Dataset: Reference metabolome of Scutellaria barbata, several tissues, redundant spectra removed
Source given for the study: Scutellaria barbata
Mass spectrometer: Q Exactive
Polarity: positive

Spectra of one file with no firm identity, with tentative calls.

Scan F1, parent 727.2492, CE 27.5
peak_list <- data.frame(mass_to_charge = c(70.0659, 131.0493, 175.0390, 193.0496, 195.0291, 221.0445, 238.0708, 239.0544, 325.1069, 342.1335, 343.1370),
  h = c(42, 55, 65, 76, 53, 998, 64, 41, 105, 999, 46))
Formula candidates: C39H39N2O12+ 0.11.

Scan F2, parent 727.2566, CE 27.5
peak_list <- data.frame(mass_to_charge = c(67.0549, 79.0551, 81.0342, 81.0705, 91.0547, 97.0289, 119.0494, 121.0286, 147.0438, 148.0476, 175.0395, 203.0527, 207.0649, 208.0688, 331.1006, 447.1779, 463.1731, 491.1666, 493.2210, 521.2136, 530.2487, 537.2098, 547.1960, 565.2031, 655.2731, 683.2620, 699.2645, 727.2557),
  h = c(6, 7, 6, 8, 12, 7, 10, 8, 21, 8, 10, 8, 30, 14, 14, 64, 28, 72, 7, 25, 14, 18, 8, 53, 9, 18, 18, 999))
C35H44NaO15+; most likely C35H44O15 as [M+Na]+. No structure assigned. Estimated probability 0.74.
Fragment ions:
  67.0549: C5H7+
  79.0551: C6H7+
  81.0342: C5H5O+
  81.0705: C6H9+
  91.0547: C7H7+
  97.0289: C5H5O2+
  119.0494: C8H7O+
  121.0286: C7H5O2+
  147.0438: C9H7O2+
  175.0395: C10H7O3+
  203.0527: C6H12NaO6+
  207.0649: C11H11O4+
  331.1006: C12H20NaO9+
  447.1779: C25H28NaO6+
  463.1731: C25H28NaO7+
  491.1666: C26H28NaO8+
  521.2136: C28H34NaO8+
  530.2487: C27H39NaO9+•
  537.2098: C28H34NaO9+ (loss of C7H10O6)
  547.1960: C29H32NaO9+ (loss of C6H12O6)
  565.2031: C29H34NaO10+ (loss of C6H10O5)
  655.2731: C33H44NaO12+ (loss of C2O3)
  699.2645: C34H44NaO14+ (loss of CO)
  727.2557: C35H44NaO15+ precursor

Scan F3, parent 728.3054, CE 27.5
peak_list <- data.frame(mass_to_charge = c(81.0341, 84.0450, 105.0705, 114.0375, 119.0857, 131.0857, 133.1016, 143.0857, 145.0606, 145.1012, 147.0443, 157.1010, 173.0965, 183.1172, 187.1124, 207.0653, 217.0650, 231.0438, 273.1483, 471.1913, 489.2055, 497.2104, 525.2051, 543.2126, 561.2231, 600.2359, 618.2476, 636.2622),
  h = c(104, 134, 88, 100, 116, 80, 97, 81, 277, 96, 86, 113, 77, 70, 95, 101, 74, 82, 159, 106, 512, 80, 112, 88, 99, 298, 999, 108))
Fragments with one fitting formula: 157.1010 C12H13+, 145.1012 C11H13+, 145.0606 C5H9N2O3+, 143.0857 C11H11+, 133.1016 C10H13+, 131.0857 C10H11+, 119.0857 C9H11+, 105.0705 C8H9+, 84.0450 C4H6NO+, 81.0341 C5H5O+.
